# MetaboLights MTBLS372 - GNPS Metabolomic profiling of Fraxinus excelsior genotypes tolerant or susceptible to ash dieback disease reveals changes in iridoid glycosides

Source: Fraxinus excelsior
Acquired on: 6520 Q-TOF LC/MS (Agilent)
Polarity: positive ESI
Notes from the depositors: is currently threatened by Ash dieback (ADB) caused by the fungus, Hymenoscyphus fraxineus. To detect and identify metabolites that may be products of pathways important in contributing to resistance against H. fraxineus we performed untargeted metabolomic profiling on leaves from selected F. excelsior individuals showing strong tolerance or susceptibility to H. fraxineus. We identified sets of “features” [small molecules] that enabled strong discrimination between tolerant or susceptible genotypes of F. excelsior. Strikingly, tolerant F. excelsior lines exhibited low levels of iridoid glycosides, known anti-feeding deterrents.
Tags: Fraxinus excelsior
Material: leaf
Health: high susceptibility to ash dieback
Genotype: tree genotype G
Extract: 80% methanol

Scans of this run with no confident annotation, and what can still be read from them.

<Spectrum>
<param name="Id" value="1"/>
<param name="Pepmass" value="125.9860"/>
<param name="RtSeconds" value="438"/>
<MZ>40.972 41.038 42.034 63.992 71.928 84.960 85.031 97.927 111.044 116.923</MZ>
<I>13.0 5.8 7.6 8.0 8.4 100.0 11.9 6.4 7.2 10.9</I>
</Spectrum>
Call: No annotation.

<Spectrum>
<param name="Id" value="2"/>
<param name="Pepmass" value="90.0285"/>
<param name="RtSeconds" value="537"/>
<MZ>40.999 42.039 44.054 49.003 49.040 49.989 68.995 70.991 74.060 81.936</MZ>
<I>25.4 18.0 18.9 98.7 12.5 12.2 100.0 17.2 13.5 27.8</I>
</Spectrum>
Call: Unassigned.

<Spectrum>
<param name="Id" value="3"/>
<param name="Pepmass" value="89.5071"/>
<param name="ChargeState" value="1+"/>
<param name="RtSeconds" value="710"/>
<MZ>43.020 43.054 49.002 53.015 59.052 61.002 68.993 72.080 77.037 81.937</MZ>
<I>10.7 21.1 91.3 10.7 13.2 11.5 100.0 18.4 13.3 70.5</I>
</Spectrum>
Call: Unknown.

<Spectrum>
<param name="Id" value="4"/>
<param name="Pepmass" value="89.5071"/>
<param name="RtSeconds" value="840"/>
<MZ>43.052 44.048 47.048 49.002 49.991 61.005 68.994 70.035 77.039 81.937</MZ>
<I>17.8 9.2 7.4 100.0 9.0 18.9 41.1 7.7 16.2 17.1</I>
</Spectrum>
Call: No annotation.

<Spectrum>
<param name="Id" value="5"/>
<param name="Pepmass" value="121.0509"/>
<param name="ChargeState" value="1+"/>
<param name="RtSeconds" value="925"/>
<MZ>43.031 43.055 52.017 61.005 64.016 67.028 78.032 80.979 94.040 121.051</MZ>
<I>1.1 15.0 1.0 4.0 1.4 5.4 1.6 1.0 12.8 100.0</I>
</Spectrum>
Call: Ion formula C5H5N4+; adduct and structure open.

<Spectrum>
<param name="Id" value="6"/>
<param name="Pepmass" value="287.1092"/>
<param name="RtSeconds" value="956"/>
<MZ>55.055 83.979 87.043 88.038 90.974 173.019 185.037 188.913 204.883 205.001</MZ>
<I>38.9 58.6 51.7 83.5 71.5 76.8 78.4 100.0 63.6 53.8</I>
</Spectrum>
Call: Low-mass fragments fit 87.043 C4H7O2+, 55.055 C4H7+.

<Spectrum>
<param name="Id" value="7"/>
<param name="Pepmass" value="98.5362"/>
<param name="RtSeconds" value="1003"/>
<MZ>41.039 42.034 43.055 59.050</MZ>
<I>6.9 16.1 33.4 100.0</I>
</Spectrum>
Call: No annotation.

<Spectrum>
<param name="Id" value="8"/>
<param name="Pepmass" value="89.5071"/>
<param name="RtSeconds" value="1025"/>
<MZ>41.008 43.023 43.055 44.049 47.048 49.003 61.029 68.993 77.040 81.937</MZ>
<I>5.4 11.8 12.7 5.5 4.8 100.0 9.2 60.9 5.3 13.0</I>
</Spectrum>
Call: Not annotated.

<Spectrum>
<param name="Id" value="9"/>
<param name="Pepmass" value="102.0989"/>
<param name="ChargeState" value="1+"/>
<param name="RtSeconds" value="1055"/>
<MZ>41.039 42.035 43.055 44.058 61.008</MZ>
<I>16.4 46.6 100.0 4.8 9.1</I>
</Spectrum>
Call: No annotation.

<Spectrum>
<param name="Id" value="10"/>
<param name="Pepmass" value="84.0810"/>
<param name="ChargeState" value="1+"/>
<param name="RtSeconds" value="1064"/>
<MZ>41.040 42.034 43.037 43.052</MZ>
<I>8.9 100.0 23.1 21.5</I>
<ann>"" "C2H4N+ loss of C3H6" "" ""</ann>
</Spectrum>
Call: Ion formula probably C5H10N+. Another ion of the same compound would help confirm this.

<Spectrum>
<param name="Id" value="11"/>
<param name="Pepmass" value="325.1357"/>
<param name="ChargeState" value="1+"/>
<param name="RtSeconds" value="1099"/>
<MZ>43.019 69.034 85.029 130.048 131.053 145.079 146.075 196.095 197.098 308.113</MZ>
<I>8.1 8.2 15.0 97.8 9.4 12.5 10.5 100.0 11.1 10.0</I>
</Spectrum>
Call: Low-mass fragments fit 85.029 C4H5O2+, 69.034 C4H5O+, 43.019 C2H3O+.

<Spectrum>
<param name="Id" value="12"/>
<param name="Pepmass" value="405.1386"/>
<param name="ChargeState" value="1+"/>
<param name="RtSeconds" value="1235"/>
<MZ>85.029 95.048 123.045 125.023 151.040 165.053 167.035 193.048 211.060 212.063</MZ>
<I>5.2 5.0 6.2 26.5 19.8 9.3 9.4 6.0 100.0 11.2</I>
<ann>"C4H5O2+" "C6H7O+" "" "C6H5O3+" "" "C9H9O3+" "C8H7O4+" "C10H9O4+" "C10H11O5+" ""</ann>
</Spectrum>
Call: Tentatively Kingiside, COC(=O)C1=COC(OC2OC(CO)C(O)C(O)C2O)C2C(C)OC(=O)CC12 or a related isomer (C17H24O11, [M+H]+).
Possible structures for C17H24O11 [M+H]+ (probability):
Kingiside, COC(=O)C1=COC(OC2OC(CO)C(O)C(O)C2O)C2C(C)OC(=O)CC12 0.69
COC(=O)C1=COC(OC2OC(CO)C(O)C(O)C2O)C(C2CO2)C1CC=O 0.06
none of these 0.25

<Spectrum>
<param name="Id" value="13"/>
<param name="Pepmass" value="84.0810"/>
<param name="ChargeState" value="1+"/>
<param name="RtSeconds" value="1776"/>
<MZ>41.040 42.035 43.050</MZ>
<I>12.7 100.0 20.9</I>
<ann>"" "C2H4N+ loss of C3H6" ""</ann>
</Spectrum>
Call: Ion formula probably C5H10N+. Another ion of the same compound would help confirm this.
